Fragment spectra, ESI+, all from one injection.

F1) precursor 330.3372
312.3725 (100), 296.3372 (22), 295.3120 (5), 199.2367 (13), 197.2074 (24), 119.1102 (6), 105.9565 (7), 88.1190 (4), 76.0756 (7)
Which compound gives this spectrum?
Best ion formula, uncertain: C20H44NO2+. Some main peaks are unassigned, so the spectrum may be mixed. Elutes at 1363 s.

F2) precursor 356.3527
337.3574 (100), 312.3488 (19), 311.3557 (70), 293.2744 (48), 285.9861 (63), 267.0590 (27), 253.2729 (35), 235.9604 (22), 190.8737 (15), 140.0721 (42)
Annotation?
C22H46NO2+; most likely C22H45NO2 as [M+H]+. No structure assigned. Some main peaks are unassigned, so the spectrum may be mixed. Elutes at 1366 s.

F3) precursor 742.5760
742.5754 (5, C42H81NO7P+ precursor), 724.5984 (23), 699.5517 (6), 698.5864 (7, C41H81NO5P+ (loss of CO2)), 683.6340 (8), 404.3408 (10), 390.2626 (6), 379.3215 (45, C24H43O3+), 378.2894 (22), 365.3028 (8), 364.2488 (100, C21H34NO4+), 350.2581 (5)
What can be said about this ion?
Best ion formula, uncertain: C42H81NO7P+. Likely class: Glycerophospholipids. Elutes at 1367 s.

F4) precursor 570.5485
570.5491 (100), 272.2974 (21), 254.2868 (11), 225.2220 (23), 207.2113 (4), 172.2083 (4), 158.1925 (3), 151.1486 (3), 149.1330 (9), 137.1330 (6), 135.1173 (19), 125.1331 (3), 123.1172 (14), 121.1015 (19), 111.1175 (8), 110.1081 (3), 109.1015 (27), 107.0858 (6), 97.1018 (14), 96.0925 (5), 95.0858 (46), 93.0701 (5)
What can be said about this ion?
By mass alone: 151.1486 C11H19+, 149.1330 C11H17+, 137.1330 C10H17+, 135.1173 C10H15+, 125.1331 C9H17+, 123.1172 C9H15+, 121.1015 C9H13+, 111.1175 C8H15+, 109.1015 C8H13+, 107.0858 C8H11+, 97.1018 C7H13+, 95.0858 C7H11+, 93.0701 C7H9+. Elutes at 1369 s.

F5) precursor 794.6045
794.6052 (13, C44H86NNaO7P+ precursor), 735.5319 (87, C41H77NaO7P+ (loss of C3H9N)), 653.5497 (12), 631.5674 (8, C41H75O4+), 611.5389 (16), 589.5568 (20, C39H73O3+), 307.3004 (7, C21H39O+), 279.2690 (22, C19H35O+), 164.0088 (11, C2H8NNaO4P+), 146.9822 (100, C2H5NaO4P+), 121.1014 (4, C9H13+), 120.9665 (6), 95.0857 (6, C7H11+)
What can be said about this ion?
A weak lead: PC O-36:2, C44H86NO7P, [M+Na]+. Elutes at 1370 s.

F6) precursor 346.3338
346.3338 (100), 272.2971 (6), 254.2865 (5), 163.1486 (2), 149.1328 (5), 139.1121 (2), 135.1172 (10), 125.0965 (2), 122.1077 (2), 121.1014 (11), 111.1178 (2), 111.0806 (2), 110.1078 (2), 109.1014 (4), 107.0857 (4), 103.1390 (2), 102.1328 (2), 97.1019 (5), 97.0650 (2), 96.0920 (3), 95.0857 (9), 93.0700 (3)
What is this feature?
By mass alone: 139.1121 C9H15O+, 135.1172 C10H15+, 125.0965 C8H13O+, 121.1014 C9H13+, 111.0806 C7H11O+, 109.1014 C8H13+, 107.0857 C8H11+, 97.1019 C7H13+, 97.0650 C6H9O+, 95.0857 C7H11+, 93.0700 C7H9+. Elutes at 1370 s.

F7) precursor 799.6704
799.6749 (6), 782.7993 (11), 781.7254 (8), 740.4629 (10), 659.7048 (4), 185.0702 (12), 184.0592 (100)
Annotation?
Best ion formula, uncertain: C46H92N2O6P+. A better scan would help confirm this. Elutes at 1371 s.

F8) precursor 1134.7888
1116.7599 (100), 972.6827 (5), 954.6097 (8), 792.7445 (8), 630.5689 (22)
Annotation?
Best ion formula, uncertain: C60H112NO18+. A better scan would help confirm this. Elutes at 1373 s.

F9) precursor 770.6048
770.6049 (26, C42H86NNaO7P+ precursor), 711.5313 (100, C39H77NaO7P+ (loss of C3H9N)), 587.5383 (11, C37H72NaO3+), 565.5566 (38, C37H73O3+), 146.9821 (26, C2H5NaO4P+)
Best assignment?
C42H86NNaO7P+; most likely C42H86NO7P as [M+Na]+. No structure assigned. Likely class: Glycerophospholipids. Elutes at 1376 s.

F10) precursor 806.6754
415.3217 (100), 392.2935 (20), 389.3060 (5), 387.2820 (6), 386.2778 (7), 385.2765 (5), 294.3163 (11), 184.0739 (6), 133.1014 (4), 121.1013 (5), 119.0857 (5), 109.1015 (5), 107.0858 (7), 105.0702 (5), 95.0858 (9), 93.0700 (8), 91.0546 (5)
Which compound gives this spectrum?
By mass alone: 121.1013 C9H13+, 119.0857 C9H11+, 107.0858 C8H11+, 95.0858 C7H11+, 93.0700 C7H9+. Elutes at 1378 s.

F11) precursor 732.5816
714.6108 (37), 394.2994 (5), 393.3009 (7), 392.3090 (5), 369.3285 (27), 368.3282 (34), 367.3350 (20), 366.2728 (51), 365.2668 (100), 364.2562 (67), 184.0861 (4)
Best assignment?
Best ion formula, uncertain: C41H81NO7P+. What was isolated is the M+2 isotope of that ion. Elutes at 1385 s.

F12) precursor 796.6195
796.6096 (11), 737.5475 (100, C41H79NaO7P+ (loss of C3H9N)), 613.5547 (26), 591.5726 (53, C39H75O3+), 146.9822 (69, C2H5NaO4P+)
What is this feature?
Best ion formula, uncertain: C44H88NNaO7P+. Likely class: Glycerophospholipids. Elutes at 1388 s.

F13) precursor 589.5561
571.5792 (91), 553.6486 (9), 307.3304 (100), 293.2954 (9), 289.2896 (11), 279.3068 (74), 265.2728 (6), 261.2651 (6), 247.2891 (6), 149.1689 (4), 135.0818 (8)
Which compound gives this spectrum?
Composition C39H73O3+; not identified further. A better scan would help confirm this. Some main peaks are unassigned, so the spectrum may be mixed. Elutes at 1388 s.

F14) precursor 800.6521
800.6499 (14, C46H91NO7P+ precursor), 740.5691 (8), 659.6093 (14, C40H84O4P+), 184.0152 (100, C7H7NO3P+)
Best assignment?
Probably PC O-38:2, C46H90NO7P, as [M+H]+. A better scan would help confirm this. Elutes at 1390 s.

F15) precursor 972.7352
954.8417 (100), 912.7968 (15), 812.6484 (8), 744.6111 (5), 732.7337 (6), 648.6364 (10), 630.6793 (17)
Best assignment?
Best ion formula, uncertain: C54H102NO13+. Elutes at 1392 s.

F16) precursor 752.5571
752.5575 (13, C41H80NNaO7P+ precursor), 709.5164 (100, C39H75NaO7P+ (loss of C2H5N)), 629.5496 (5, C39H74NaO4+), 611.5392 (27, C39H72NaO3+), 589.5574 (32, C39H73O3+), 445.2707 (7), 441.2390 (29, C21H39NaO6P+), 414.2757 (7, C20H42NNaO4P+), 307.3004 (36, C21H39O+), 279.2690 (5, C19H35O+), 265.2534 (7, C18H33O+), 250.2540 (6, C17H32N+), 164.0089 (100, C2H8NNaO4P+), 149.1330 (5, C11H17+), 145.9983 (14, C2H6NNaO3P+), 135.1172 (9, C10H15+), 121.1015 (10, C9H13+), 120.9665 (57), 109.1015 (8, C8H13+), 97.1014 (8, C7H13+), 97.0651 (8, C6H9O+), 95.0858 (9, C7H11+)
Which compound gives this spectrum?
C41H80NNaO7P+; most likely C41H80NO7P as [M+Na]+. No structure assigned. Likely class: Glycerophospholipids. A better scan would help confirm this. Elutes at 1393 s.

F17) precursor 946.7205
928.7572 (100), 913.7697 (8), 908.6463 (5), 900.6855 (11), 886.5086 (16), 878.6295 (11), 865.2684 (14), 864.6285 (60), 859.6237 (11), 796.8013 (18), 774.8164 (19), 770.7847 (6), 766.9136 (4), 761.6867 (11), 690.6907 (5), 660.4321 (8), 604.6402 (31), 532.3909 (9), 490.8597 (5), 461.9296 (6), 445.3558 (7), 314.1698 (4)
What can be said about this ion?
Best ion formula, uncertain: C52H100NO13+. A better scan would help confirm this. Elutes at 1396 s.

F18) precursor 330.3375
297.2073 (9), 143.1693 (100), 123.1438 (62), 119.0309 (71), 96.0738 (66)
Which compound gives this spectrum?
Best ion formula, uncertain: C20H44NO2+. Some main peaks are unassigned, so the spectrum may be mixed. Elutes at 1398 s.

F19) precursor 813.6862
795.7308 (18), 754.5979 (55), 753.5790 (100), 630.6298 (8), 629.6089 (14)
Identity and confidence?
Best ion formula, uncertain: C47H94N2O6P+. A better scan would help confirm this. Some main peaks are unassigned, so the spectrum may be mixed. Elutes at 1399 s.

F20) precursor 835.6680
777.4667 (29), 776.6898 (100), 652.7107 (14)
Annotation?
Best ion formula, uncertain: C47H93N2NaO6P+. A better scan would help confirm this. Elutes at 1401 s.

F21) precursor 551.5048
551.5050 (100, C35H67O4+ precursor), 239.2376 (32, C16H31O+), 221.2269 (6, C16H29+), 165.1642 (3, C12H21+), 151.1486 (5, C11H19+), 137.1328 (11, C10H17+), 125.1328 (3, C9H17+), 123.1171 (21, C9H15+), 111.1170 (6, C8H15+), 109.1014 (39, C8H13+), 97.1014 (20, C7H13+), 95.0857 (59, C7H11+)
Which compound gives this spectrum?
Composition C35H67O4+; not identified further. Likely class: Glycerolipids. Elutes at 1401 s.

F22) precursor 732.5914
591.5723 (100, C39H75O3+), 369.3284 (7), 368.3242 (10), 341.2961 (6), 340.2944 (9), 339.2899 (6, C21H39O3+), 323.2953 (5, C21H39O2+), 308.2950 (12, C20H38NO+), 265.2531 (8, C18H33O+), 184.0736 (42, C5H15NO4P+), 141.1634 (4, C10H21+), 113.1325 (4, C8H17+), 99.1170 (10, C7H15+), 97.1016 (6, C7H13+)
Identity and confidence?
Best ion formula, uncertain: C41H83NO7P+. Likely class: Glycerophospholipids. Elutes at 1402 s.

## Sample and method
Sample origin: Homo sapiens
Acquired on: LTQ Orbitrap Velos
Sample: time: 48 h; treatment: viral protein N plasmid; material: cells; strain: HEK293T
Project: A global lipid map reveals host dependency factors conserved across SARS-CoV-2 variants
